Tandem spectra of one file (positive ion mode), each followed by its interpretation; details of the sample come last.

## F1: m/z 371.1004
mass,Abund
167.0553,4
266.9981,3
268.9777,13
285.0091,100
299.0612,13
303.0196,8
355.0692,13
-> Reads as siloxane background ion. RT = 0.3 min

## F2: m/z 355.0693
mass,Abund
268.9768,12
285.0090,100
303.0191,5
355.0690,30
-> Reads as siloxane background ion. RT = 0.0 min

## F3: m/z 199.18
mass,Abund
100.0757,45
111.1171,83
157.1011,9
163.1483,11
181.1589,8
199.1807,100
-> By mass alone: 111.1171 C8H15+. Formula: undetermined. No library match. RT = 0.3 min

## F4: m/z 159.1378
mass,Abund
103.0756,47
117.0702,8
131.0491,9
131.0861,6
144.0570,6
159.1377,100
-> Formula: undetermined. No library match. RT = 0.0 min

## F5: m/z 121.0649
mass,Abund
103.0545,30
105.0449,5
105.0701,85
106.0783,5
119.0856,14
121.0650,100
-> Formula: undetermined. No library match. RT = 0.0 min

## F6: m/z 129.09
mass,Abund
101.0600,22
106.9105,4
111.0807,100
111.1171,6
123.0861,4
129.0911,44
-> Formula: undetermined. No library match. RT = 0.1 min

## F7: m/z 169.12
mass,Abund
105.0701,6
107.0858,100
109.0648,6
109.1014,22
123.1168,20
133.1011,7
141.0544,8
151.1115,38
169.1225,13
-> Formula: undetermined. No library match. RT = 0.2 min

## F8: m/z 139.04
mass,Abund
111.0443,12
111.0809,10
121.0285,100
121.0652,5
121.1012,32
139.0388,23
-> Formula: undetermined. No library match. RT = 0.2 min

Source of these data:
Instrument: qExactive
Run type: blank
Method: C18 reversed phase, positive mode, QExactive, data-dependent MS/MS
Title: Fermentation Festival Samples GNPS
Tags: Fermentation
Accession: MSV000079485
